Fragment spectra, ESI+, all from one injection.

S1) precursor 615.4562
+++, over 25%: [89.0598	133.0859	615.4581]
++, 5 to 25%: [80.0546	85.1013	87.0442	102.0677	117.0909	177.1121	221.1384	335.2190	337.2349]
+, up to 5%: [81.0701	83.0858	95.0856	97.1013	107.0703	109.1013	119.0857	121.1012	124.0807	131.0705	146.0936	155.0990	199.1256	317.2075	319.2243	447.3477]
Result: Best ion formula, uncertain: C36H64NaO6+. This scan alone may not settle the call. RT = 429 s.
Peaks:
- 83.0858 C6H11+
- 85.1013 C6H13+
- 87.0442 C4H7O2+
- 97.1013 C7H13+
- 117.0909 C6H13O2+
- 119.0857 C9H11+
- 131.0705 C6H11O3+
- 335.2190 C18H32NaO4+
- 337.2349 C18H34NaO4+
- 615.4581 precursor

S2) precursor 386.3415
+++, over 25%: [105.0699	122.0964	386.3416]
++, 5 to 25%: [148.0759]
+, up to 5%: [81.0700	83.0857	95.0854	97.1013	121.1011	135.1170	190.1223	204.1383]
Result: Tentatively the lipid FA 18:1 amide of phenethylamine (C26H43NO, [M+H]+). RT = 428 s.
Peaks:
- 83.0857 C6H11+
- 105.0699 C8H9+
- 122.0964 C8H12N+
- 148.0759 C9H10NO+
- 386.3416 precursor

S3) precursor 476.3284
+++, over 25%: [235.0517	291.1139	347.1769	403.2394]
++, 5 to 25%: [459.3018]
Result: [M+NH4]+ of C28H43O3P; best candidate, uncertain: bis(2,4-ditert-butylphenyl) hydrogen phosphite, CC(C)(C)c1ccc(OP(O)Oc2ccc(C(C)(C)C)cc2C(C)(C)C)c(C(C)(C)C)c1. Likely class: Benzene and substituted derivatives. RT = 441 s.
Peaks:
- 235.0517 C12H12O3P+
- 291.1139 C16H20O3P+
- 347.1769 C20H28O3P+
- 403.2394 C24H36O3P+ loss of C4H11N
- 459.3018 C28H44O3P+ loss of NH3
Structure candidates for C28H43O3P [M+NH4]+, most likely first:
- bis(2,4-ditert-butylphenyl) hydrogen phosphite, CC(C)(C)c1ccc(OP(O)Oc2ccc(C(C)(C)C)cc2C(C)(C)C)c(C(C)(C)C)c1, p=0.57
- something else, p=0.43

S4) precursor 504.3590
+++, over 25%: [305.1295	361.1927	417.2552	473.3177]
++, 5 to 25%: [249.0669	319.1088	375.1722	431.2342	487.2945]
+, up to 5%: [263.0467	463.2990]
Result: Mass differences fit CH5N to 473.3177. Tentative formulas, best first: C30H51NO3P+, score 0.16. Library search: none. RT = 439 s

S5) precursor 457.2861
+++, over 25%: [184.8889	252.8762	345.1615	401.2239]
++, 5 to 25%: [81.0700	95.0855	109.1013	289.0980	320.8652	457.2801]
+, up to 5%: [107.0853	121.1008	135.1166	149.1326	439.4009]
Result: Best ion formula, uncertain: C28H42O3P+. This scan alone may not settle the call. RT = 419 s.
Peaks:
- 81.0700 C6H9+
- 95.0855 C7H11+
- 109.1013 C8H13+
- 289.0980 C16H18O3P+
- 345.1615 C20H26O3P+
- 401.2239 C24H34O3P+ loss of C4H8
Structure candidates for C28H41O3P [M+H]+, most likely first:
- CC(C)(C)c1cc(C(C)(C)C)c2op(O)oc3c(C(C)(C)C)cc(C(C)(C)C)cc3c2c1, p=0.17
- something else, p=0.83

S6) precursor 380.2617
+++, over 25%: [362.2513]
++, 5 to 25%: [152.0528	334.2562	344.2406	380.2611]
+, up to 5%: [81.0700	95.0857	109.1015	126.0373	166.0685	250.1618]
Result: Best ion formula, uncertain: C22H38NO2S+. RT = 435 s.
Peaks:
- 152.0528 C8H10NS+
- 166.0685 C9H12NS+
- 334.2562 C21H36NS+ loss of CH2O2
- 344.2406 C22H34NS+ loss of 2 H2O
- 362.2513 C22H36NOS+ loss of H2O
- 380.2611 precursor

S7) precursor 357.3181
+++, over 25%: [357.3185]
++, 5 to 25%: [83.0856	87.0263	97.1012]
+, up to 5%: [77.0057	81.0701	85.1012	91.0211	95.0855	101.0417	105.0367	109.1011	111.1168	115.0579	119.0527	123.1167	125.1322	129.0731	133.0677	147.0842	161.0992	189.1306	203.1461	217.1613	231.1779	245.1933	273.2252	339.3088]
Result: Best ion formula, uncertain: C22H45OS+. RT = 439 s.
Peaks:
- 77.0057 C2H5OS+
- 81.0701 C6H9+
- 83.0856 C6H11+
- 85.1012 C6H13+
- 87.0263 C4H7S+
- 91.0211 C3H7OS+
- 95.0855 C7H11+
- 97.1012 C7H13+
- 101.0417 C5H9S+
- 105.0367 C4H9OS+
- 109.1011 C8H13+
- 111.1168 C8H15+
- 115.0579 C6H11S+
- 119.0527 C5H11OS+
- 123.1167 C9H15+
- 125.1322 C9H17+
- 129.0731 C7H13S+
- 133.0677 C6H13OS+
- 147.0842 C7H15OS+
- 161.0992 C8H17OS+
- 189.1306 C10H21OS+
- 203.1461 C11H23OS+
- 217.1613 C12H25OS+
- 231.1779 C13H27OS+
- 245.1933 C14H29OS+
- 273.2252 C16H33OS+ loss of C6H12
- 339.3088 C22H43S+ loss of H2O
- 357.3185 precursor

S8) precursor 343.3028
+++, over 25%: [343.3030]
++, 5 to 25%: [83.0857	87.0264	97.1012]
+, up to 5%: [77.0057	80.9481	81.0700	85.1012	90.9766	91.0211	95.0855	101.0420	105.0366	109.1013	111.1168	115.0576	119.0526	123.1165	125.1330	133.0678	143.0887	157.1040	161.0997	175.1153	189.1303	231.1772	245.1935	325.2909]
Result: Low-mass fragments fit 125.1330 C9H17+, 123.1165 C9H15+, 111.1168 C8H15+, 109.1013 C8H13+, 97.1012 C7H13+, 95.0855 C7H11+, 85.1012 C6H13+, 83.0857 C6H11+, 81.0700 C6H9+. Tentative formulas, best first: C21H43OS+, score 0.40. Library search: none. RT = 429 s

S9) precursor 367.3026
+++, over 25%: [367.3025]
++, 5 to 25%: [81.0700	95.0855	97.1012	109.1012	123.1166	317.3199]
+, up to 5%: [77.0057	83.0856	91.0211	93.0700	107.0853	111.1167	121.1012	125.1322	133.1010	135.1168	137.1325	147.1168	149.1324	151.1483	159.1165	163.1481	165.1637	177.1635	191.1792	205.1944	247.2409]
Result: Low-mass fragments fit 165.1637 C12H21+, 163.1481 C12H19+, 159.1165 C12H15+, 151.1483 C11H19+, 149.1324 C11H17+, 147.1168 C11H15+, 137.1325 C10H17+, 135.1168 C10H15+, 133.1010 C10H13+, 125.1322 C9H17+, 123.1166 C9H15+, 121.1012 C9H13+, 111.1167 C8H15+, 109.1012 C8H13+, 107.0853 C8H11+, 97.1012 C7H13+, 95.0855 C7H11+, 93.0700 C7H9+, 83.0856 C6H11+, 81.0700 C6H9+. Tentative formulas, best first: C23H43OS+, score 0.42. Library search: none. RT = 432 s

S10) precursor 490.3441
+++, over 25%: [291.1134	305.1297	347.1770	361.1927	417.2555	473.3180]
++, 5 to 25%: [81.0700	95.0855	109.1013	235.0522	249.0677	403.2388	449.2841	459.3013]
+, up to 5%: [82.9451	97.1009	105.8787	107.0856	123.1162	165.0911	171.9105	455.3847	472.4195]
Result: Best ion formula, uncertain: C29H49NO3P+. Likely class: Benzene and substituted derivatives. This scan alone may not settle the call. RT = 440 s.
Peaks:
- 81.0700 C6H9+
- 95.0855 C7H11+
- 109.1013 C8H13+
- 235.0522 C12H12O3P+
- 249.0677 C13H14O3P+
- 291.1134 C16H20O3P+
- 305.1297 C17H22O3P+
- 347.1770 C20H28O3P+
- 361.1927 C21H30O3P+
- 403.2388 C24H36O3P+ loss of C5H13N
- 417.2555 C25H38O3P+ loss of C4H11N
- 459.3013 C28H44O3P+ loss of CH5N
- 473.3180 C29H46O3P+ loss of NH3
Structure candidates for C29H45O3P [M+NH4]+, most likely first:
- bis(2,4-ditert-butylphenyl) methyl phosphite, COP(Oc1ccc(C(C)(C)C)cc1C(C)(C)C)Oc1ccc(C(C)(C)C)cc1C(C)(C)C, p=0.29
- CC(C)(C)c1ccc(OP(C)(=O)Oc2ccc(C(C)(C)C)cc2C(C)(C)C)c(C(C)(C)C)c1, p=0.08
- something else, p=0.63

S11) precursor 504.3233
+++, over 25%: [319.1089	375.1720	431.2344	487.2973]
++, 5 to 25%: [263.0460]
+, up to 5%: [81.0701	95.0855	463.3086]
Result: [M+NH4]+ of C29H43O4P; best candidate, uncertain: CC(C)(C)c1cc2c(c(C(C)(C)C)c1)OP(=O)(O)Oc1c(cc(C(C)(C)C)cc1C(C)(C)C)C2. RT = 430 s.
Peaks:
- 263.0460 C13H12O4P+
- 319.1089 C17H20O4P+
- 375.1720 C21H28O4P+
- 431.2344 C25H36O4P+ loss of C4H11N
- 487.2973 C29H44O4P+ loss of NH3
Structure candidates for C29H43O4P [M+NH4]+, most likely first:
- CC(C)(C)c1cc2c(c(C(C)(C)C)c1)OP(=O)(O)Oc1c(cc(C(C)(C)C)cc1C(C)(C)C)C2, p=0.63
- something else, p=0.37

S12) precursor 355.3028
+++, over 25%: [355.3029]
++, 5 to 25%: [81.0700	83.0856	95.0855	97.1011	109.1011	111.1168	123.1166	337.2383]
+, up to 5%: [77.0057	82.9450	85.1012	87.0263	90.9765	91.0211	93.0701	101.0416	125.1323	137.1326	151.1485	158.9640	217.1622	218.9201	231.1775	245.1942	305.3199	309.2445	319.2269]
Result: Low-mass fragments fit 151.1485 C11H19+, 137.1326 C10H17+, 125.1323 C9H17+, 123.1166 C9H15+, 111.1168 C8H15+, 109.1011 C8H13+, 97.1011 C7H13+, 95.0855 C7H11+, 93.0701 C7H9+, 85.1012 C6H13+, 83.0856 C6H11+, 81.0700 C6H9+. Tentative formulas, best first: C22H43OS+, score 0.10. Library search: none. RT = 432 s

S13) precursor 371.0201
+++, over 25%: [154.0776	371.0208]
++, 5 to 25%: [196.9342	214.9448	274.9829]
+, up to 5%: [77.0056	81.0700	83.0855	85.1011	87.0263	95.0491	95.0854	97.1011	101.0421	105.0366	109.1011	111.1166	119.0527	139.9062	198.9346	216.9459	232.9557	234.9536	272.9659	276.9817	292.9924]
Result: Reads as inorganic or metal-containing ion. RT = 445 s

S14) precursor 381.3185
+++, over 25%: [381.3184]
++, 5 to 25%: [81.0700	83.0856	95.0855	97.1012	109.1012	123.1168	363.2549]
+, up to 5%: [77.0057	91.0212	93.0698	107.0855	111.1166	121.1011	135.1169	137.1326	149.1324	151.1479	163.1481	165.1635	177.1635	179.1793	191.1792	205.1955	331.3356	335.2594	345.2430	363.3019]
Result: Low-mass fragments fit 163.1481 C12H19+, 151.1479 C11H19+, 149.1324 C11H17+, 137.1326 C10H17+, 135.1169 C10H15+, 123.1168 C9H15+, 121.1011 C9H13+, 111.1166 C8H15+, 109.1012 C8H13+, 107.0855 C8H11+, 97.1012 C7H13+, 95.0855 C7H11+, 93.0698 C7H9+, 83.0856 C6H11+, 81.0700 C6H9+. No confident formula. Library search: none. RT = 437 s

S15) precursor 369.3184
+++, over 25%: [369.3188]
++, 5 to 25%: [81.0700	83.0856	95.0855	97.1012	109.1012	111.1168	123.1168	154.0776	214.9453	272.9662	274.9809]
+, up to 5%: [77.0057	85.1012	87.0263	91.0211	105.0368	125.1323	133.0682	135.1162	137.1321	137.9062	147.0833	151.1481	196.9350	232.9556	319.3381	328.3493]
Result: Best ion formula, uncertain: C22H42NO3+. The selected precursor is its M+1 isotope peak. RT = 436 s

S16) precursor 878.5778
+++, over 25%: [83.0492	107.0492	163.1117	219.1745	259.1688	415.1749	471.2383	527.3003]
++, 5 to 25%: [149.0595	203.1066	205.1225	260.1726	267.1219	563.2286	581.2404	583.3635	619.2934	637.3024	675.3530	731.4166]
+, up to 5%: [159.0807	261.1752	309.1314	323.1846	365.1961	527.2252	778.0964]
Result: C52H80NO10+; most likely C52H76O10 as [M+NH4]+. No structure assigned. Likely class: Benzene and substituted derivatives. RT = 426 s.
Peaks:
- 83.0492 C5H7O+
- 107.0492 C7H7O+
- 149.0595 C9H9O2+
- 159.0807 C11H11O+
- 163.1117 C11H15O+
- 203.1066 C13H15O2+
- 205.1225 C13H17O2+
- 219.1745 C15H23O+
- 259.1688 C17H23O2+
- 267.1219 C14H19O5+
- 365.1961 C20H29O6+
- 415.1749 C23H27O7+
- 471.2383 C27H35O7+
- 527.3003 C31H43O7+
- 581.2404 C32H37O10+
- 583.3635 C35H51O7+
- 637.3024 C36H45O10+

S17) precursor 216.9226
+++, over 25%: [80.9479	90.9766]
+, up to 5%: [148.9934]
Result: Likely salt cluster ion: C2H2O4ClNa4+. RT = 442 s

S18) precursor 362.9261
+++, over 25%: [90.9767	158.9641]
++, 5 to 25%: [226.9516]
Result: Likely salt cluster ion: C5H5O10Na6+. RT = 438 s

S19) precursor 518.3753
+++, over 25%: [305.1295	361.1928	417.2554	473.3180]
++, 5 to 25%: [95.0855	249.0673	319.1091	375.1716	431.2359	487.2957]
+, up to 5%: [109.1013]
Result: Mass differences fit C2H7N to 473.3180. Low-mass fragments fit 95.0855 C7H11+. Tentative formulas, best first: C31H53NO3P+, score 0.18. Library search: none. RT = 440 s

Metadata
Species: Homo sapiens
Acquired on: Q Exactive
Run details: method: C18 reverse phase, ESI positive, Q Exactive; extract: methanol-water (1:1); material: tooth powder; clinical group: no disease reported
Dataset: phase2 1000 teeth
